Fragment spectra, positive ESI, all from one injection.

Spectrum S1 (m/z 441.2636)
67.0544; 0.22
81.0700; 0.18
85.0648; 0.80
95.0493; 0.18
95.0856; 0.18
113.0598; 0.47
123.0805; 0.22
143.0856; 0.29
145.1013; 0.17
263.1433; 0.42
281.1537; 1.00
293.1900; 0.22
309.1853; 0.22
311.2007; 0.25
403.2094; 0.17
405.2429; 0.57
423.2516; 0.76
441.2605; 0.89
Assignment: Precursor loses 2 H2O to 405.2429. Small ions: 145.1013 C11H13+, 143.0856 C11H11+, 123.0805 C8H11O+, 113.0598 C6H9O2+, 95.0856 C7H11+, 95.0493 C6H7O+, 85.0648 C5H9O+, 81.0700 C6H9+, 67.0544 C5H7+. No formula scored well. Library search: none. Eluted at 4.5 min.

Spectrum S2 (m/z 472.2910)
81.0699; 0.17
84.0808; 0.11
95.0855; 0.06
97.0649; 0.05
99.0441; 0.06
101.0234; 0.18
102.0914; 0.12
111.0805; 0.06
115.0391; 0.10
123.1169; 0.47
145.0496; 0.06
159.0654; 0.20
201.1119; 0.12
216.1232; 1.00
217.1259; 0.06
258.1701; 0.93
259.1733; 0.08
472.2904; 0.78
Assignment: Ion formula probably C24H42NO8+. This scan alone may not settle the call. Eluted at 4.5 min.
Fragment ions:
  81.0699: C6H9+
  84.0808: C5H10N+
  95.0855: C7H11+
  97.0649: C6H9O+
  99.0441: C5H7O2+
  101.0234: C4H5O3+
  102.0914: C5H12NO+
  111.0805: C7H11O+
  115.0391: C5H7O3+
  123.1169: C9H15+
  145.0496: C6H9O4+
  159.0654: C7H11O4+
  201.1119: C10H17O4+
  216.1232: C10H18NO4+
  258.1701: C13H24NO4+
  472.2904: precursor

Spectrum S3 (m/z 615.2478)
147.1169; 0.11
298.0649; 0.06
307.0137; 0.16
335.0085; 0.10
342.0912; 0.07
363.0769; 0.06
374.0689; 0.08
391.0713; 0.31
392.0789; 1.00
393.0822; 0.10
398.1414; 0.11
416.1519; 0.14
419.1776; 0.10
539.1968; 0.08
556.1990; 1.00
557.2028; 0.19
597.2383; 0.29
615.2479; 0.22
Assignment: Precursor loses H2O to 597.2383. Small ions: 147.1169 C11H15+. Tentative formulas, best first: C30H39N4O8S+ 0.11. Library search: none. Eluted at 4.5 min.

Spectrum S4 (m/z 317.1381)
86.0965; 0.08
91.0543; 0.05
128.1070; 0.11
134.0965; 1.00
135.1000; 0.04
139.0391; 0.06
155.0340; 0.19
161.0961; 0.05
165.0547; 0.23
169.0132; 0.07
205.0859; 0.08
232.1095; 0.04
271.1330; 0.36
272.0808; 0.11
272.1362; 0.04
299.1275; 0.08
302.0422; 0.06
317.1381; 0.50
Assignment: The ion is C18H21O5+. This scan alone may not settle the call. Eluted at 4.5 min.

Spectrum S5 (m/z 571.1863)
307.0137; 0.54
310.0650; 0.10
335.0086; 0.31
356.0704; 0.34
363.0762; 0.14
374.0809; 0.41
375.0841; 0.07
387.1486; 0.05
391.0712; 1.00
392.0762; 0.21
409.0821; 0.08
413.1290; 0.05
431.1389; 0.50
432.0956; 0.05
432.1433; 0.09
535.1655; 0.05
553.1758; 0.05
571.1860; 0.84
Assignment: Tentative formulas, best first: C27H31N4O8S+ 0.11. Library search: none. Eluted at 4.5 min.

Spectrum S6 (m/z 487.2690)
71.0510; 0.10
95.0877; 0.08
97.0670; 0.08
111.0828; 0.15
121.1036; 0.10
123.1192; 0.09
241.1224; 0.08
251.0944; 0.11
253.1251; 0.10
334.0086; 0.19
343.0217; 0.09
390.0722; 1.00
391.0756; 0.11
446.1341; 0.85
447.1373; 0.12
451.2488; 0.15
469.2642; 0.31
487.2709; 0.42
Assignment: The ion is C28H39O7+. This scan alone may not settle the call. Much of the strong signal is not assigned to this ion. Eluted at 4.5 min.

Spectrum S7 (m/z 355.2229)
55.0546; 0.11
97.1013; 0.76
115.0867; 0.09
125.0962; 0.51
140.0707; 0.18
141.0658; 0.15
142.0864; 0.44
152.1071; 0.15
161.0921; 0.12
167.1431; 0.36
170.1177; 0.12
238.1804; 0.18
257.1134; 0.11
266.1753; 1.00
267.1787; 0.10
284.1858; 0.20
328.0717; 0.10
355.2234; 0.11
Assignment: Ion C18H31N2O5+, likely [M+H]+ of C18H30N2O5; structure open. Eluted at 4.5 min.
Fragment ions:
  55.0546: C4H7+
  97.1013: C7H13+
  115.0867: C5H11N2O+
  125.0962: C8H13O+
  140.0707: C7H10NO2+
  141.0658: C6H9N2O2+
  142.0864: C7H12NO2+
  152.1071: C9H14NO+
  161.0921: C6H13N2O3+
  167.1431: C11H19O+
  170.1177: C9H16NO2+
  238.1804: C14H24NO2+
  257.1134: C11H17N2O5+ (loss of C7H14)
  266.1753: C15H24NO3+ (loss of C3H7NO2)
  284.1858: C15H26NO4+ (loss of C3H5NO)
  355.2234: precursor
Possible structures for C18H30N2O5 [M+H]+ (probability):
  CCC(C)C1OC(=O)C(C)NC(=O)CN(C)C(=O)C(C)(C)C(=O)C1C, p=20%
  none of these, p=80%

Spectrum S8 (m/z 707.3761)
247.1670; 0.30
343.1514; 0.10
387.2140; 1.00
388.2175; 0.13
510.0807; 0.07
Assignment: Tentative formulas, best first: C39H56NaO10+ 0.54. The first would be C39H56O10 as [M+Na]+. If C39H56NaO10+: fragments: 387.2140 C21H32NaO5+, 343.1514 C18H24NaO5+, 247.1670 C14H24NaO2+. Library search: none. Eluted at 4.5 min.

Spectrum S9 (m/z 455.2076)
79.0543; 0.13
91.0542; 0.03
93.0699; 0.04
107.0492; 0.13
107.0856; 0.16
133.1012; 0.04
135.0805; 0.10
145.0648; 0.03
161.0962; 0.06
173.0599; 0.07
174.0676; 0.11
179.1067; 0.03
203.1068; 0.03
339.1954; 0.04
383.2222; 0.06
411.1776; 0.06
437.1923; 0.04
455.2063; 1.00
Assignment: Ion formula probably C26H31O7+. Eluted at 4.5 min.
Fragment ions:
  79.0543: C6H7+
  91.0542: C7H7+
  93.0699: C7H9+
  107.0492: C7H7O+
  107.0856: C8H11+
  133.1012: C10H13+
  135.0805: C9H11O+
  145.0648: C10H9O+
  161.0962: C11H13O+
  173.0599: C11H9O2+
  174.0676: C11H10O2+•
  179.1067: C11H15O2+
  203.1068: C13H15O2+
  339.1954: C22H27O3+
  383.2222: C24H31O4+ (loss of C2O3)
  455.2063: precursor
Possible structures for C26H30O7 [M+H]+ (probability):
  Bulgarialactone D, CCC(C)C=CC=CC=CC(=O)C=C(O)C1=C2CC3=C(COC(CO)C3)C(=O)C2(C)OC1=O, p=14%
  CC(O)CC1=CC2=CC(=O)C3(C)OC(=O)C(C(=O)C=CC=CC=CC(C)C(C)O)C3C2=CO1 (in silico), p=4%
  none of these, p=82%

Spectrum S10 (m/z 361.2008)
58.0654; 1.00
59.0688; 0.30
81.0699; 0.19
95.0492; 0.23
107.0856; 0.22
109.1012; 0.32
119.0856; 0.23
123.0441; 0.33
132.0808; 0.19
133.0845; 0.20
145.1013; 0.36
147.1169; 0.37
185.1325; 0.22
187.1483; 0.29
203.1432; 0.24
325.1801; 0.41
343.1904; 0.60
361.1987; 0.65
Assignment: Precursor loses H2O to 343.1904, 2 H2O to 325.1801. Small ions: 147.1169 C11H15+, 145.1013 C11H13+, 132.0808 C9H10N+, 123.0441 C7H7O2+, 119.0856 C9H11+, 109.1012 C8H13+, 107.0856 C8H11+, 95.0492 C6H7O+, 81.0699 C6H9+, 58.0654 C3H8N+. No formula scored well. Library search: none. Eluted at 4.6 min.

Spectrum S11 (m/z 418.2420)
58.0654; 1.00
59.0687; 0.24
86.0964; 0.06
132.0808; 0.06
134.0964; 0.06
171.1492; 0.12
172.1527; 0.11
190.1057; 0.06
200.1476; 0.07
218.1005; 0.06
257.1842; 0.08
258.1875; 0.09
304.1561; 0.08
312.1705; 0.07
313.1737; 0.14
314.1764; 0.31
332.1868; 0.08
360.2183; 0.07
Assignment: Small ions: 171.1492 C9H19N2O+, 134.0964 C9H12N+, 132.0808 C9H10N+, 86.0964 C5H12N+, 58.0654 C3H8N+. No formula scored well. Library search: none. Eluted at 4.6 min.

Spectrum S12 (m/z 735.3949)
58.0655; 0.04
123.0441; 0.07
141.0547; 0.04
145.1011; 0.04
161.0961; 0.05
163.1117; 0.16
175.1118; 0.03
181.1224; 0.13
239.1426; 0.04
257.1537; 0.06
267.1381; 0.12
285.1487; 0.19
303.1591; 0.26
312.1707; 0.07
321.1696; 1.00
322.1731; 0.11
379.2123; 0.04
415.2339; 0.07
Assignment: Small ions: 163.1117 C11H15O+, 123.0441 C7H7O2+. No formula scored well. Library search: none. Eluted at 4.6 min.

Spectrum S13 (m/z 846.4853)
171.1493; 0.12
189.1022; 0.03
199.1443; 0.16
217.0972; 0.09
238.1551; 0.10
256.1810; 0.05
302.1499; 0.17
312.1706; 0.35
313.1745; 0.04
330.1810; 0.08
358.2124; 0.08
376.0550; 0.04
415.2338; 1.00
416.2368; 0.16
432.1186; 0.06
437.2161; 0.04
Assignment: [2M+NH4]+ of C22H30N4O4; probably Tentoxin, CC(C)CC1NC(=O)C(C)N(C)C(=O)CNC(=O)C(=Cc2ccccc2)N(C)C1=O or a near isomer. Another ion of the same compound would help confirm this. Eluted at 4.6 min.
Fragment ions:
  171.1493: C9H19N2O+
  199.1443: C10H19N2O2+
  217.0972: C12H13N2O2+
  238.1551: C12H20N3O2+
  256.1810: C16H22N3+
  302.1499: C16H20N3O3+
  312.1706: C18H22N3O2+
  330.1810: C18H24N3O3+
  358.2124: C20H28N3O3+
  432.1186: C23H18N3O6+

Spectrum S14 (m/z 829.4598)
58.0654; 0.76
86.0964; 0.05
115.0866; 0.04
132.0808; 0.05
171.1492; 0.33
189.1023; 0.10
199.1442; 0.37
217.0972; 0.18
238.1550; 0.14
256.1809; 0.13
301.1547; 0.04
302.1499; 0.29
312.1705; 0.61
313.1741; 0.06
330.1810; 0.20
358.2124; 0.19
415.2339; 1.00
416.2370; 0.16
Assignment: Ion formula probably C44H61N8O8+. Eluted at 4.6 min.
Fragment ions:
  58.0654: C3H8N+
  86.0964: C5H12N+
  132.0808: C9H10N+
  171.1492: C9H19N2O+
  189.1023: C11H13N2O+
  199.1442: C10H19N2O2+
  217.0972: C12H13N2O2+
  238.1550: C12H20N3O2+
  256.1809: C16H22N3+
  302.1499: C16H20N3O3+
  312.1705: C18H22N3O2+
  330.1810: C18H24N3O3+
  358.2124: C20H28N3O3+

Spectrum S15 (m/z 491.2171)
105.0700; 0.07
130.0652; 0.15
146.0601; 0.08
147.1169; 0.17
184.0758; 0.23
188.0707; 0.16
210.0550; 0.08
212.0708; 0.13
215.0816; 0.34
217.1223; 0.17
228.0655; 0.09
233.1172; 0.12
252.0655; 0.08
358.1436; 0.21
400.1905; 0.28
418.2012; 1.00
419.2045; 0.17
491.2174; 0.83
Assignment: Likely metal adduct ion. Eluted at 4.6 min.

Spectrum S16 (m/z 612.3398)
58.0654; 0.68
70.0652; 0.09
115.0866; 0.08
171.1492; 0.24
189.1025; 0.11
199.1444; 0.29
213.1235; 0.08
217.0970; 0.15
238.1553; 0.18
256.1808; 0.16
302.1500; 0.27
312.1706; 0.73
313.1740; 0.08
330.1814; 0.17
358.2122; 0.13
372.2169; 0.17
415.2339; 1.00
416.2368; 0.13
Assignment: Small ions: 171.1492 C9H19N2O+, 115.0866 C5H11N2O+, 70.0652 C4H8N+, 58.0654 C3H8N+. Tentative formulas, best first: C32H46N5O7+ 0.14. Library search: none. Eluted at 4.6 min.

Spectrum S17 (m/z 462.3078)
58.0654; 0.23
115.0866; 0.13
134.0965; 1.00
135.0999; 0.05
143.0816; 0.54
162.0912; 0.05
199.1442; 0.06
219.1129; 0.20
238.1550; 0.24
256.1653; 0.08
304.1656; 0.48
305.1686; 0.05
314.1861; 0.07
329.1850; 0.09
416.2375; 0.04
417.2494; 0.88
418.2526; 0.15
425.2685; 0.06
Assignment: Precursor loses C2H7N to 417.2494. Small ions: 143.0816 C6H11N2O2+, 134.0965 C9H12N+, 115.0866 C5H11N2O+, 58.0654 C3H8N+. Tentative formulas, best first: C24H40N5O4+ 0.28. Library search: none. Eluted at 4.6 min.

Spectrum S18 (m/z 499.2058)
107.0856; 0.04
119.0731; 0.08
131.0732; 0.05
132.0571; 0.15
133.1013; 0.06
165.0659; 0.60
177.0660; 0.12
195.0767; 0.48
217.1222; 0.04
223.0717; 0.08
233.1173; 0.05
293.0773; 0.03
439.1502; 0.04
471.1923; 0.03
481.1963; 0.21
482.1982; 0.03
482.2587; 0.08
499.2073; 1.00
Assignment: Ion C26H31N2O8+, likely [M+H]+ of C26H30N2O8; structure open. Eluted at 4.6 min.
Fragment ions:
  107.0856: C8H11+
  119.0731: C8H9N+•
  132.0571: C9H8O+•
  133.1013: C10H13+
  165.0659: C8H9N2O2+
  177.0660: C9H9N2O2+
  195.0767: C9H11N2O3+
  217.1222: C14H17O2+
  223.0717: C10H11N2O4+
  233.1173: C14H17O3+
  293.0773: C13H13N2O6+
  439.1502: C23H23N2O7+ (loss of C3H8O)
  481.1963: C26H29N2O7+ (loss of H2O)
  499.2073: precursor

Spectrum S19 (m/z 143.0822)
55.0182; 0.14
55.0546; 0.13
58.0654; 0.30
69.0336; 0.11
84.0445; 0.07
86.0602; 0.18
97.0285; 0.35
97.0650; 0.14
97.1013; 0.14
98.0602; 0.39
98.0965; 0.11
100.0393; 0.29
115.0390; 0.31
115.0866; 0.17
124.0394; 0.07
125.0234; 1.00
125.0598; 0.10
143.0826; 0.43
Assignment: Ion C6H11N2O2+, likely [M+H]+ of C6H10N2O2; structure open. Eluted at 4.6 min.
Fragment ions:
  55.0182: C3H3O+ (loss of C3H8N2O)
  55.0546: C4H7+ (loss of C2H4N2O2)
  58.0654: C3H8N+ (loss of C3H3NO2)
  69.0336: C4H5O+ (loss of C2H6N2O)
  84.0445: C4H6NO+ (loss of C2H5NO)
  86.0602: C4H8NO+ (loss of C2H3NO)
  97.0285: C5H5O2+ (loss of CH6N2)
  98.0602: C5H8NO+ (loss of CH3NO)
  100.0393: C4H6NO2+ (loss of C2H5N)
  115.0866: C5H11N2O+ (loss of CO)
  143.0826: precursor

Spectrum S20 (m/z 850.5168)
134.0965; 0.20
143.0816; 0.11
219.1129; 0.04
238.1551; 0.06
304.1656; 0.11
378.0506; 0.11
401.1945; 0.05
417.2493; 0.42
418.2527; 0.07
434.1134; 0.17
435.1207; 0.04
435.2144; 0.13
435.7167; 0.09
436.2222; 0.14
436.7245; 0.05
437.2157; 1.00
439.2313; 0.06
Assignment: Ion formula probably C44H68N9O8+. Another ion of the same compound would help confirm this. Eluted at 4.6 min.
Fragment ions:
  134.0965: C9H12N+
  143.0816: C6H11N2O2+
  219.1129: C12H15N2O2+
  238.1551: C12H20N3O2+
  304.1656: C16H22N3O3+
  434.1134: C26H16N3O4+
  435.2144: C23H27N6O3+

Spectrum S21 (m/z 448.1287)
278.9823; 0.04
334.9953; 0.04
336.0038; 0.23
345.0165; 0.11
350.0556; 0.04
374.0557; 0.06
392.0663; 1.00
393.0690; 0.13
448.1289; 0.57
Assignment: Likely metal adduct ion. Eluted at 4.6 min.

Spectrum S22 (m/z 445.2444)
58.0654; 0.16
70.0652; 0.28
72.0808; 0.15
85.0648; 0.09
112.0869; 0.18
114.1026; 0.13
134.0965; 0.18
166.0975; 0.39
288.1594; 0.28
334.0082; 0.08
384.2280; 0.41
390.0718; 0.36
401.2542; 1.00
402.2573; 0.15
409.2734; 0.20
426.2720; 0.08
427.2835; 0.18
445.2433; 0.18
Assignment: Ion formula probably C23H33N4O5+. Eluted at 4.6 min.
Fragment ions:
  58.0654: C3H8N+
  70.0652: C4H8N+
  72.0808: C4H10N+
  85.0648: C5H9O+
  112.0869: C5H10N3+
  114.1026: C5H12N3+
  134.0965: C9H12N+
  166.0975: C8H12N3O+
  288.1594: C17H22NO3+
  384.2280: C22H30N3O3+ (loss of CH3NO2)
  401.2542: C22H33N4O3+ (loss of CO2)
  445.2433: precursor

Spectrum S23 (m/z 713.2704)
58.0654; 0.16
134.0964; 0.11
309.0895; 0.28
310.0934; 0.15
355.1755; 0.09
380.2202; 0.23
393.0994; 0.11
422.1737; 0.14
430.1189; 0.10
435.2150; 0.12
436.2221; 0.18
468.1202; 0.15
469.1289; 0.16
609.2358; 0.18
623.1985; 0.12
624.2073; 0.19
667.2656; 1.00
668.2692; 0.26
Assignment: Precursor loses CH2O2 to 667.2656. Small ions: 134.0964 C9H12N+, 58.0654 C3H8N+. No formula scored well. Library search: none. Eluted at 4.7 min.

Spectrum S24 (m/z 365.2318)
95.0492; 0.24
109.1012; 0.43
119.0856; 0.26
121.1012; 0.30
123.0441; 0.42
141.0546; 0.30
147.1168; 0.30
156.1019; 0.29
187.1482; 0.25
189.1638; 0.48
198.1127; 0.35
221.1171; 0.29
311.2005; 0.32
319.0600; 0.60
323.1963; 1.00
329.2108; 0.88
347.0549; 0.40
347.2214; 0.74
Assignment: Ion C21H33O5+, likely [M+H]+ of C21H32O5; structure open. Eluted at 4.7 min.
Fragment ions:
  95.0492: C6H7O+
  109.1012: C8H13+
  119.0856: C9H11+
  123.0441: C7H7O2+
  141.0546: C7H9O3+
  147.1168: C11H15+
  187.1482: C14H19+
  189.1638: C14H21+
  221.1171: C13H17O3+
  311.2005: C21H27O2+ (loss of 3 H2O)
  329.2108: C21H29O3+ (loss of 2 H2O)
  347.2214: C21H31O4+ (loss of H2O)

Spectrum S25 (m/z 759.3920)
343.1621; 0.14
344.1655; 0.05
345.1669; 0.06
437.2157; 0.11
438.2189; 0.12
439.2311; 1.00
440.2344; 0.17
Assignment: Ion formula probably C39H60NaO13+. Another ion of the same compound would help confirm this. Eluted at 4.7 min.
Fragment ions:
  345.1669: C18H26NaO5+
  437.2157: C21H34NaO8+
  439.2311: C21H36NaO8+

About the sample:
Organism or sample type: Alternaria
MS platform: Q Exactive
Run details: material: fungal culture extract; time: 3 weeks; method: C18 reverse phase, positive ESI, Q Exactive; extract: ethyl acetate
Data set: Chemical and Genetic Fungal Diversity
